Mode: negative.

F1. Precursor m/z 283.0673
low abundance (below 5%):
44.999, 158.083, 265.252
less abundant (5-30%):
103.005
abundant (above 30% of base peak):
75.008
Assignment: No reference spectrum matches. Formula: undetermined. Small ions: 75.008 C2H3O3-. The spectrum may be mixed. Observed at 1.5 min. Energy setting: 30.

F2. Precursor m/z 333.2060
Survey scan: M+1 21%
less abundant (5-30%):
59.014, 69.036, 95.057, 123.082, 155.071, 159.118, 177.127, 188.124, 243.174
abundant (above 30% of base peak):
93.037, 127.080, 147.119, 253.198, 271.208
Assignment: C20H29O4-; most likely C20H30O4 as [M-H]-. No structure assigned. Likely class: Fatty Acyls. Confidence 0.84. Observed at 1.7 min. Energy setting: 30.
Peak formulas, by exact mass: m/z 271.208 C19H27O- | m/z 253.198 C19H25- | m/z 243.174 C17H23O- | m/z 177.127 C12H17O- | m/z 159.118 C12H15- | m/z 155.071 C8H11O3- | m/z 147.119 C11H15- | m/z 123.082 C8H11O- | m/z 69.036 C4H5O- | m/z 59.014 C2H3O2-

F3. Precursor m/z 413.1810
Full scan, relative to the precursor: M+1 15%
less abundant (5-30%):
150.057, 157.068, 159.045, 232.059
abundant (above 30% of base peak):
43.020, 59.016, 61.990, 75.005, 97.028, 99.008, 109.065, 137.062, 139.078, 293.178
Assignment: Ion formula probably C20H29O9-. This ion alone may not settle the call. Confidence 0.65. Observed at 1.6 min. Energy setting: 30.
Peak formulas, by exact mass: m/z 293.178 C17H25O4- | m/z 159.045 C10H7O2- | m/z 139.078 C8H11O2- | m/z 137.062 C8H9O2- | m/z 109.065 C7H9O- | m/z 99.008 C4H3O3- | m/z 97.028 C5H5O2- | m/z 43.020 C2H3O-

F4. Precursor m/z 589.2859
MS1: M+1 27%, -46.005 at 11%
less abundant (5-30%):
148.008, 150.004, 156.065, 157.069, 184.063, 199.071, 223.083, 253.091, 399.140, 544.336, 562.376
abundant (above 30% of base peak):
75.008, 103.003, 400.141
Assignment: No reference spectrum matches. Formula: undetermined. Small ions: 103.003 C3H3O4-, 75.008 C2H3O3-. Observed at 1.6 min. Energy setting: 30.

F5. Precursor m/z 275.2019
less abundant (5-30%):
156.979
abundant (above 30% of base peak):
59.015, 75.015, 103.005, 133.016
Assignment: Ion formula probably C18H27O2-. This scan alone may not settle the call. Much of the strong signal is not assigned to this ion. The spectrum may be mixed. Observed at 1.5 min. Energy setting: 30.

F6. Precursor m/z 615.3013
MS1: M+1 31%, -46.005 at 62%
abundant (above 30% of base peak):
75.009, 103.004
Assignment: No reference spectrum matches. Formula: undetermined. Small ions: 103.004 C3H3O4-, 75.009 C2H3O3-. Observed at 1.5 min. Energy setting: 30.

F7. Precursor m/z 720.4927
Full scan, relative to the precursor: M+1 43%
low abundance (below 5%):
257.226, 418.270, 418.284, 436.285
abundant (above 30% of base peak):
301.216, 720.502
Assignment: Tentatively the lipid PE O-36:6 (C41H72NO7P, [M-H]-). Confidence 0.51. Observed at 1.7 min. Energy setting: 30.
Peak formulas, by exact mass: m/z 720.502 precursor | m/z 436.285 C21H43NO6P- | m/z 301.216 C20H29O2- | m/z 257.226 C19H29-

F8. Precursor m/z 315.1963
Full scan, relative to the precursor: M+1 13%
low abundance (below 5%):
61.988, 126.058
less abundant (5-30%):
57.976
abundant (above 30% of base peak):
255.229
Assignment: Composition C20H27O3-; not identified further. This scan alone may not settle the call. Much of the strong signal is not assigned to this ion. Observed at 1.6 min. Energy setting: 30.

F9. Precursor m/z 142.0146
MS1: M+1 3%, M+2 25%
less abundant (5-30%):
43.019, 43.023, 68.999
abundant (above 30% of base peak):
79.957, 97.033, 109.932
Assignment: Ion formula probably C5H4NO4-. This scan alone may not settle the call. Much of the strong signal is not assigned to this ion. Observed at 1.5 min. Energy setting: 30.

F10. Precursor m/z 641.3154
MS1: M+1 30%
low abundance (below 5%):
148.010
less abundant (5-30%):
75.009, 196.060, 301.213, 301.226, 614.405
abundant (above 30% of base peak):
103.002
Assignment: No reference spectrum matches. Formula: undetermined. Small ions: 103.002 C3H3O4-, 75.009 C2H3O3-. Observed at 1.5 min. Energy setting: 30.

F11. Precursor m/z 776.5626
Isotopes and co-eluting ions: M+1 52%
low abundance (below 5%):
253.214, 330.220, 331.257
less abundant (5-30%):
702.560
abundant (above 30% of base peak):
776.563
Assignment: Probably HexCer 37:2;O3, C43H81NO9, as [M+Na-2H]-. This ion alone may not settle the call. Confidence 0.80. Observed at 1.6 min. Energy setting: 30.
Peak formulas, by exact mass: m/z 776.563 precursor | m/z 702.560 C41H77NNaO6-

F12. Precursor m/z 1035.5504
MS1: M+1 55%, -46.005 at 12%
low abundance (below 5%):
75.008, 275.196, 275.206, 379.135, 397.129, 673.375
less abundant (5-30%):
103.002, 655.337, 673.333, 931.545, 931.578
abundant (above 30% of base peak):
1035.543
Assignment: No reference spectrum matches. Formula: undetermined. Small ions: 103.002 C3H3O4-, 75.008 C2H3O3-. Observed at 1.6 min. Energy setting: 30.

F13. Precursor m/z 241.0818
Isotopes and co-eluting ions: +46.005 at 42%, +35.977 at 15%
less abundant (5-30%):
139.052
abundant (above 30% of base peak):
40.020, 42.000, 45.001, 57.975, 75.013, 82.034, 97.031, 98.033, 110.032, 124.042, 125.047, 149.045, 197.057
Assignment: Composition C10H13N2O5-; not identified further. This scan alone may not settle the call. Confidence 0.98. Observed at 1.6 min. Energy setting: 30.
Peak formulas, by exact mass: m/z 197.057 C8H9N2O4- | m/z 149.045 C5H9O5- | m/z 139.052 C6H7N2O2- | m/z 125.047 C3H9O5- | m/z 124.042 C6H6NO2- | m/z 42.000 CNO- | m/z 40.020 C2H2N-

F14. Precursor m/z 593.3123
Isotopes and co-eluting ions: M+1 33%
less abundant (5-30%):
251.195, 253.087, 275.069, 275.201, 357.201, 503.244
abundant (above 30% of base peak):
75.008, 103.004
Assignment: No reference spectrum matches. Formula: undetermined. Small ions: 103.004 C3H3O4-, 75.008 C2H3O3-. Observed at 1.6 min. Energy setting: 30.

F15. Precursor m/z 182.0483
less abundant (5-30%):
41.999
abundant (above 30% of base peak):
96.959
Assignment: C5H12NO4S-; most likely C5H13NO4S as [M-H]-. No structure assigned. This scan alone may not settle the call. Confidence 0.87. Observed at 1.7 min. Energy setting: 30.
Peak formulas, by exact mass: m/z 96.959 HO4S- | m/z 41.999 CNO-

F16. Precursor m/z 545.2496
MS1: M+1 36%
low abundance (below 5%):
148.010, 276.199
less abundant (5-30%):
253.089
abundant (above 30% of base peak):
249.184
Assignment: Probably MGMG 18:5, C27H42O9, as [M+Cl]-. This ion alone may not settle the call. Confidence 0.72. Observed at 1.5 min. Energy setting: 30.
Peak formulas, by exact mass: m/z 249.184 C16H25O2-

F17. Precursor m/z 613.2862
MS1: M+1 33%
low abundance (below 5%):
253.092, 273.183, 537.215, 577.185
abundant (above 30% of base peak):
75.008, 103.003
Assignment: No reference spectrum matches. Formula: undetermined. Small ions: 103.003 C3H3O4-, 75.008 C2H3O3-. Observed at 1.5 min. Energy setting: 30.

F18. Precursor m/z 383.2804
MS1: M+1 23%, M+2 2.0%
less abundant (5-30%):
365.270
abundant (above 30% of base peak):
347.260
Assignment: C22H39O5-; most likely C22H40O5 as [M-H]-. No structure assigned. Likely class: Fatty Acyls. Confidence 0.86. Observed at 1.5 min. Energy setting: 30.
Peak formulas, by exact mass: m/z 365.270 C22H37O4- | m/z 347.260 C22H35O3-
Candidates for C22H40O5 [M-H]-, with the chance of each: CCCCC(C)CC(O)CCC1C(O)CC(=O)C1CCCCCCC(=O)O (in silico) (7%) | CCCCC(C)(O)CC=CC1C(O)CC(=O)C1CCCCCCC(O)CO (3%) | CCCCC(C)(C)C(O)CCC1C(O)CC(=O)C1CCCCCCC(=O)O (in silico) (3%) | none of these (87%)

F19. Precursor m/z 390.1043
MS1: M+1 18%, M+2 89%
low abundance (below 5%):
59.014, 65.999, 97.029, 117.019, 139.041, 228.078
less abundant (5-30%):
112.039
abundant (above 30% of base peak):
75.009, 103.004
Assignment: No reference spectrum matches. Formula candidates: C15H20NO11- (89% of fragment height). The first would be C15H21NO11 as [M-H]-. Under C15H20NO11-: main product ions: 112.039 C5H6NO2-, 103.004 C3H3O4-, 75.009 C2H3O3-. Observed at 1.5 min. Energy setting: 30.

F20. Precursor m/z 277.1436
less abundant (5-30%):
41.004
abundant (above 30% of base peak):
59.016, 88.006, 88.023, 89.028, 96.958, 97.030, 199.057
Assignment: Ion formula probably C16H21O4-. Much of the strong signal is not assigned to this ion. The spectrum may be mixed. Observed at 1.6 min. Energy setting: 30.

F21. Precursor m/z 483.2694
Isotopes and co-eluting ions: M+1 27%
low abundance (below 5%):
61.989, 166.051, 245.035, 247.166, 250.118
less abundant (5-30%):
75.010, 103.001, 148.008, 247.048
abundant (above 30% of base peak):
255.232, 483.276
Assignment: Probably LPG 16:0, C22H45O9P, as [M-H]-. Confidence 0.74. Observed at 1.5 min. Energy setting: 30.
Peak formulas, by exact mass: m/z 483.276 precursor | m/z 255.232 C16H31O2-

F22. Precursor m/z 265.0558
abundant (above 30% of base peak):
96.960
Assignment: Ion formula probably C13H13O4S-. This scan alone may not settle the call. Confidence 0.81. The spectrum may be mixed. Observed at 1.6 min. Energy setting: 30.
Peak formulas, by exact mass: m/z 96.960 HO4S-

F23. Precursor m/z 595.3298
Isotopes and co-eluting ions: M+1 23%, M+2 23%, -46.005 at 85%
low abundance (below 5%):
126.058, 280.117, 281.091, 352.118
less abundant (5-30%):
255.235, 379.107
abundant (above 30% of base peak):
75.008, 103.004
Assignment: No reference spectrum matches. Formula: undetermined. Small ions: 103.004 C3H3O4-, 75.008 C2H3O3-. Observed at 1.5 min. Energy setting: 30.

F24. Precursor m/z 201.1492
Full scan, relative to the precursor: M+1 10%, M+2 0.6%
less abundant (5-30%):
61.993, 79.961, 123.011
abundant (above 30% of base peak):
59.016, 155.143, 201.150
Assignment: Composition C11H21O3-; not identified further. Observed at 1.7 min. Energy setting: 30.

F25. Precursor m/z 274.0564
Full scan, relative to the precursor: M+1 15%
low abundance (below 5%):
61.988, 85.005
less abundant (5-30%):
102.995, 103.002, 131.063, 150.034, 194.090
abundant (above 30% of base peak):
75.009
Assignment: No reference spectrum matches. Formula: undetermined. Small ions: 103.002 C3H3O4-, 75.009 C2H3O3-. Observed at 1.6 min. Energy setting: 30.

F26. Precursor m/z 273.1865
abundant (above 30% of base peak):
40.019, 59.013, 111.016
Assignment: Ion formula probably C18H25O2-. This ion alone may not settle the call. Much of the strong signal is not assigned to this ion. The spectrum may be mixed. Observed at 1.5 min. Energy setting: 30.

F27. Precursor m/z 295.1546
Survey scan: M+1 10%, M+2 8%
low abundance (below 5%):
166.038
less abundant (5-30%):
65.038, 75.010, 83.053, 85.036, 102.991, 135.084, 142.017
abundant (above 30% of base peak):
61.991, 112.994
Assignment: Ion formula probably C16H23O5-. This ion alone may not settle the call. Much of the strong signal is not assigned to this ion. Observed at 1.6 min. Energy setting: 30.

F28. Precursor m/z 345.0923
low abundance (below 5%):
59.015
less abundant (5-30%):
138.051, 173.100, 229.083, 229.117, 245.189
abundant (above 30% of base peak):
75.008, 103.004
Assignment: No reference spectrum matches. Formula candidates: C14H21N2O4S2- (91% of fragment height). Small ions: 103.004 C3H3O4-, 75.008 C2H3O3-. Observed at 1.6 min. Energy setting: 30.

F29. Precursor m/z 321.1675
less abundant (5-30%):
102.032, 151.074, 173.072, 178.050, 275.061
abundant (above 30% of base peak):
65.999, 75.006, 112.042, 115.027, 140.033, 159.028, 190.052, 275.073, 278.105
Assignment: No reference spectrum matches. Formula: undetermined. The spectrum may be mixed. Observed at 1.7 min. Energy setting: 30.

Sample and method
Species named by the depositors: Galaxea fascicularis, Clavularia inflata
Instrument: ABI Sciex 6600 TripleTOF
Sample metadata: method: HILIC, negative mode; time: 72 h; material: whole coral holobiont; treatment: control (27 °C); chromatography: HILIC; ACQUITY UPLC BEH Amide (100 x 2.1mm,1.7um)
Title: Lineage-Specific Thermal Tolerance Mechanisms in Stony and Soft Corals: Insights from Photophysiology and Metabolomics
Accession: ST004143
